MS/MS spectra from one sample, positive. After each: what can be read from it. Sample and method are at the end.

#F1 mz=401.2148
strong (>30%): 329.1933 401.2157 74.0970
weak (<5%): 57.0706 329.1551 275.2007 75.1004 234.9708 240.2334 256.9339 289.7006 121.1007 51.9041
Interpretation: Low-mass fragments fit 74.0970 C4H12N+. RT = 5.9 min

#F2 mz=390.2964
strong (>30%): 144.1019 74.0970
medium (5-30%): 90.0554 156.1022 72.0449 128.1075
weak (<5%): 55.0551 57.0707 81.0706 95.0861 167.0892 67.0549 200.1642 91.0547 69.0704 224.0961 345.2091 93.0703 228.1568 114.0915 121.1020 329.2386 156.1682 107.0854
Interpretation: Formula candidates: C19H40N3O5+ 0.57. If C19H40N3O5+: assigned ions: 156.1022 C8H14NO2+, 144.1019 C7H14NO2+, 128.1075 C7H14NO+, 90.0554 C3H8NO2+, 74.0970 C4H12N+, 72.0449 C3H6NO+, 55.0551 C4H7+. RT = 5.9 min

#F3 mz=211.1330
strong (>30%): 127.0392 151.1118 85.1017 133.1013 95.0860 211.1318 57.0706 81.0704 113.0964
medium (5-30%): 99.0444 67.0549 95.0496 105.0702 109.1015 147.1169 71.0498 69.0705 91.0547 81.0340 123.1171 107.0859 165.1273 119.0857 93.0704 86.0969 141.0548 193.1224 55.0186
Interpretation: Precursor loses CH2O2 to 165.1273, C2H4O2 to 151.1118, CH2O2 + H2O to 147.1169. Low-mass fragments fit 151.1118 C10H15O+, 147.1169 C11H15+, 141.0548 C7H9O3+, 133.1013 C10H13+, 127.0392 C6H7O3+, 123.1171 C9H15+, 119.0857 C9H11+, 113.0964 C7H13O+, 109.1015 C8H13+, 107.0859 C8H11+, 105.0702 C8H9+, 99.0444 C5H7O2+, 95.0860 C7H11+, 95.0496 C6H7O+, 93.0704 C7H9+, 91.0547 C7H7+, 86.0969 C5H12N+, 85.1017 C6H13+, 81.0704 C6H9+, 81.0340 C5H5O+, 71.0498 C4H7O+, 69.0705 C5H9+, 67.0549 C5H7+, 57.0706 C4H9+. RT = 5.8 min

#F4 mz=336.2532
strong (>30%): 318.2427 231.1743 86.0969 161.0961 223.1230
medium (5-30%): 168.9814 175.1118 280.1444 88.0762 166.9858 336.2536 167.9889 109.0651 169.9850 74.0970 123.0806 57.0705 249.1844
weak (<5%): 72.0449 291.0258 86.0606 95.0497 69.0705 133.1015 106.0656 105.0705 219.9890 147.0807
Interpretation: Ion C20H34NO3+, likely [M+H]+ of C20H33NO3; structure open. RT = 5.9 min.
Annotated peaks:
336.2536 = precursor
231.1743 = C16H23O+
175.1118 = C12H15O+
161.0961 = C11H13O+
123.0806 = C8H11O+
109.0651 = C7H9O+
88.0762 = C4H10NO+
86.0969 = C5H12N+
74.0970 = C4H12N+
72.0449 = C3H6NO+
57.0705 = C4H9+

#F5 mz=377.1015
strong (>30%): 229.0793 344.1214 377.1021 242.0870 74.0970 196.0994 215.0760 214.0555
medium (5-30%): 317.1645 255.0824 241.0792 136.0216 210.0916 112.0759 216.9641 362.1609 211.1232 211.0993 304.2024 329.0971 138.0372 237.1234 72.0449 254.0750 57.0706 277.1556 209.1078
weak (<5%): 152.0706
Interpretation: Low-mass fragments fit 112.0759 C6H10NO+, 74.0970 C4H12N+, 72.0449 C3H6NO+. RT = 6.0 min

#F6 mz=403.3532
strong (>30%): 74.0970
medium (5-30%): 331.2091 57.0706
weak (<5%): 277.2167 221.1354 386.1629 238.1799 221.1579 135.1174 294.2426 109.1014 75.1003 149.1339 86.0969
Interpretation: Formula candidates: C22H47N2O4+ 0.58. If C22H47N2O4+: fragments: 74.0970 C4H12N+, 57.0706 C4H9+. RT = 5.9 min

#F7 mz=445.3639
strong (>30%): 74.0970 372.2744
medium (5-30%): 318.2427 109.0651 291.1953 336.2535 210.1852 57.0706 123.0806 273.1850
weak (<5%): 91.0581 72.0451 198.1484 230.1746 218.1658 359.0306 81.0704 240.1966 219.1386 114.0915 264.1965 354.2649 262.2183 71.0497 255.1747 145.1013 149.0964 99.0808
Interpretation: Low-mass fragments fit 123.0806 C8H11O+, 109.0651 C7H9O+, 74.0970 C4H12N+. RT = 5.9 min

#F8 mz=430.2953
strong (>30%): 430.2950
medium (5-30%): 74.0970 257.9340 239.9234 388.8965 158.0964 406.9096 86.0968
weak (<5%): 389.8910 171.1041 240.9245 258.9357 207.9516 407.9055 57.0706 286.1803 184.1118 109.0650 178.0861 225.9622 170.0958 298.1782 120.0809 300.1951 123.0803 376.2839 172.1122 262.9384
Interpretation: Best ion formula, uncertain: C26H40NO4+. RT = 5.9 min

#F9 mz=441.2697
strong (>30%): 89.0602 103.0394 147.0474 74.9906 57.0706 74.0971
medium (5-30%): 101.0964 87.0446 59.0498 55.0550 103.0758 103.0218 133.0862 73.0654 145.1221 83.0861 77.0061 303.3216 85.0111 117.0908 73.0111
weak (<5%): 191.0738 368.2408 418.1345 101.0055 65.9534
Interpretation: Likely CCCCOCCOCCOCCOCCOCCOCCOCCOCC(=O)O (C20H40O10, [M+H]+). Class: Carboxylic acids and derivatives. RT = 5.8 min.
Annotated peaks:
145.1221 = C8H17O2+ (piece *CCOCCOCCCC)
133.0862 = C6H13O3+
117.0908 = C6H13O2+ (piece *OCCOCCCC)
103.0758 = C5H11O2+
103.0394 = C4H7O3+ (piece *CCOCC(=O)O)
101.0964 = C6H13O+ (piece *CCOCCCC)
89.0602 = C4H9O2+
87.0446 = C4H7O2+
83.0861 = C6H11+
73.0654 = C4H9O+ (piece *OCCCC)
59.0498 = C3H7O+
57.0706 = C4H9+ (piece *CCCC)
55.0550 = C4H7+
Candidates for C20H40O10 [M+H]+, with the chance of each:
CCCCOCCOCCOCCOCCOCCOCCOCCOCC(=O)O (71%)
not listed (29%)

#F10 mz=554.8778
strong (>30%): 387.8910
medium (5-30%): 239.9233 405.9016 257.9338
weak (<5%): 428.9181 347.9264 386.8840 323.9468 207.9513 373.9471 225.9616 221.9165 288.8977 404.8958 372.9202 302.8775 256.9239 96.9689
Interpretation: Reads as inorganic or metal-containing ion. RT = 6.0 min

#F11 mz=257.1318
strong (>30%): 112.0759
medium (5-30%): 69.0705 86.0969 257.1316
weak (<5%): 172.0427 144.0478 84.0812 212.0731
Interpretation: Tentatively S-(piperidine-1-carbonyl) piperidine-1-carbothioate, O=C(SC(=O)N1CCCCC1)N1CCCCC1 (C12H20N2O2S, [M+H]+). RT = 5.8 min.
Annotated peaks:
257.1316 = precursor
112.0759 = C6H10NO+
86.0969 = C5H12N+
69.0705 = C5H9+
Candidates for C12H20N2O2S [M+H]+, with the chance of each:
S-(piperidine-1-carbonyl) piperidine-1-carbothioate, O=C(SC(=O)N1CCCCC1)N1CCCCC1 (55%)
not listed (45%)

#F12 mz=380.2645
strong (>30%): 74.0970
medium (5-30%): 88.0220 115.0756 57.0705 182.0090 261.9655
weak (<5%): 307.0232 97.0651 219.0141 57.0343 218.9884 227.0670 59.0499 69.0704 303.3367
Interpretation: Formula candidates: C18H38NO7+ 0.80. If C18H38NO7+: fragments: 115.0756 C6H11O2+, 57.0705 C4H9+. RT = 5.9 min

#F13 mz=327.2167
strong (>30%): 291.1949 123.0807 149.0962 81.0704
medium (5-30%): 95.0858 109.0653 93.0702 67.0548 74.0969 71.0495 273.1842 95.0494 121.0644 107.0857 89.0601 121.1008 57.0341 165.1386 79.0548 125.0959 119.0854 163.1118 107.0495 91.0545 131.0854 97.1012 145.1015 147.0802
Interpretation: Composition C18H31O5+; not identified further. RT = 5.9 min.
Annotated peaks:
163.1118 = C11H15O+
149.0962 = C10H13O+
147.0802 = C10H11O+
145.1015 = C11H13+
131.0854 = C10H11+
125.0959 = C8H13O+
123.0807 = C8H11O+
121.1008 = C9H13+
121.0644 = C8H9O+
119.0854 = C9H11+
109.0653 = C7H9O+
107.0857 = C8H11+
107.0495 = C7H7O+
97.1012 = C7H13+
95.0858 = C7H11+
95.0494 = C6H7O+
93.0702 = C7H9+
91.0545 = C7H7+
81.0704 = C6H9+
79.0548 = C6H7+
71.0495 = C4H7O+
67.0548 = C5H7+
57.0341 = C3H5O+

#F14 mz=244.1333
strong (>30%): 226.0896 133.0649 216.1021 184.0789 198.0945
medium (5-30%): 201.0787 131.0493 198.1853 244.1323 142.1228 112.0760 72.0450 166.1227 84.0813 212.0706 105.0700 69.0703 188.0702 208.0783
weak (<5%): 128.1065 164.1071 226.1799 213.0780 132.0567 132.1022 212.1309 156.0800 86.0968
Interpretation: Ion C15H18NO2+, likely [M+H]+ of C15H17NO2; structure open. RT = 5.9 min

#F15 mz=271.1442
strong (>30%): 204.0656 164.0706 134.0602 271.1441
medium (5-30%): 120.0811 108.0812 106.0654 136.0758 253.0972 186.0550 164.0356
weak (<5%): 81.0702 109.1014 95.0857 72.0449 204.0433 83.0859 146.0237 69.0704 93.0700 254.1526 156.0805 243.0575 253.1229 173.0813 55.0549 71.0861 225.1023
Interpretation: Best ion formula, uncertain: C16H19N2O2+. RT = 5.8 min.
Annotated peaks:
271.1441 = precursor
186.0550 = C11H8NO2+ loss of C5H11N
164.0706 = C9H10NO2+
136.0758 = C8H10NO+
134.0602 = C8H8NO+
120.0811 = C8H10N+
108.0812 = C7H10N+
106.0654 = C7H8N+

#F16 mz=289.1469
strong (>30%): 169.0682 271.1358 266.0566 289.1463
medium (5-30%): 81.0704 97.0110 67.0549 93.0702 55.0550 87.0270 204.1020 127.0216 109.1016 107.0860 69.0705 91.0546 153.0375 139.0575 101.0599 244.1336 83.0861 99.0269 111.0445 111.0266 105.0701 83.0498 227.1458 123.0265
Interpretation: Best ion formula, uncertain: C14H25O4S+. RT = 5.9 min.
Annotated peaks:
289.1463 = precursor
169.0682 = C9H13OS+
153.0375 = C8H9OS+
139.0575 = C8H11S+
127.0216 = C6H7OS+
123.0265 = C7H7S+
111.0445 = C6H7O2+
111.0266 = C6H7S+
109.1016 = C8H13+
107.0860 = C8H11+
105.0701 = C8H9+
101.0599 = C5H9O2+
99.0269 = C5H7S+
97.0110 = C5H5S+
93.0702 = C7H9+
91.0546 = C7H7+
87.0270 = C4H7S+
83.0861 = C6H11+
83.0498 = C5H7O+
81.0704 = C6H9+
69.0705 = C5H9+
67.0549 = C5H7+
55.0550 = C4H7+

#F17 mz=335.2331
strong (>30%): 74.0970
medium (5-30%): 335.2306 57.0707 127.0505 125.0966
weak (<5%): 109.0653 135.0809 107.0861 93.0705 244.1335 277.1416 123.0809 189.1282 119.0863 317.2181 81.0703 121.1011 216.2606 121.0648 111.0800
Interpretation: Best ion formula, uncertain: C19H31N2O3+. RT = 5.9 min.
Annotated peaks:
335.2306 = precursor
127.0505 = C5H7N2O2+
125.0966 = C8H13O+
109.0653 = C7H9O+
74.0970 = C4H12N+
57.0707 = C4H9+

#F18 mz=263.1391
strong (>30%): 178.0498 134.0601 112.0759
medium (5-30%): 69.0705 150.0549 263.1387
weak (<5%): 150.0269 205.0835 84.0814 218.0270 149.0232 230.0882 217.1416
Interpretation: Tentatively 4-[methyl(piperidine-1-carbonyl)amino]benzoic acid, CN(C(=O)N1CCCCC1)c1ccc(C(=O)O)cc1 (C14H18N2O3, [M+H]+). RT = 5.9 min.
Annotated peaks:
263.1387 = precursor
178.0498 = C9H8NO3+ loss of C5H11N
150.0549 = C8H8NO2+
134.0601 = C8H8NO+
112.0759 = C6H10NO+
69.0705 = C5H9+
Candidates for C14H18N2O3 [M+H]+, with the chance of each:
4-[methyl(piperidine-1-carbonyl)amino]benzoic acid, CN(C(=O)N1CCCCC1)c1ccc(C(=O)O)cc1 (55%)
not listed (45%)

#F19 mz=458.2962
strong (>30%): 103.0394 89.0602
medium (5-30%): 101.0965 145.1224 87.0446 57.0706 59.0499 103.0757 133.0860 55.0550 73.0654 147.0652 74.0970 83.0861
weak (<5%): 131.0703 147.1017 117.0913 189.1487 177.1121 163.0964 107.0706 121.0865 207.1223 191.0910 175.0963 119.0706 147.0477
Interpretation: Tentatively CCCCOCCOCCOCCOCCOCCOCCOCCOCC(=O)O (C20H40O10, [M+NH4]+). Class: Carboxylic acids and derivatives. RT = 5.8 min.
Annotated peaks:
189.1487 = C10H21O3+
147.1017 = C7H15O3+
147.0652 = C6H11O4+
145.1224 = C8H17O2+
133.0860 = C6H13O3+
131.0703 = C6H11O3+
117.0913 = C6H13O2+
103.0757 = C5H11O2+
103.0394 = C4H7O3+
101.0965 = C6H13O+
89.0602 = C4H9O2+
87.0446 = C4H7O2+
83.0861 = C6H11+
73.0654 = C4H9O+
59.0499 = C3H7O+
57.0706 = C4H9+
55.0550 = C4H7+
Candidates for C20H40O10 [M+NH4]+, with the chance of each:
CCCCOCCOCCOCCOCCOCCOCCOCCOCC(=O)O (68%)
not listed (32%)

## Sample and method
Acquired on: Q Exactive HF
Preparation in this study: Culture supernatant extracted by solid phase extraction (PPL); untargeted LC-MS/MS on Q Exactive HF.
Sample: extract: solid phase extraction (PPL); material: culture supernatant
Dataset: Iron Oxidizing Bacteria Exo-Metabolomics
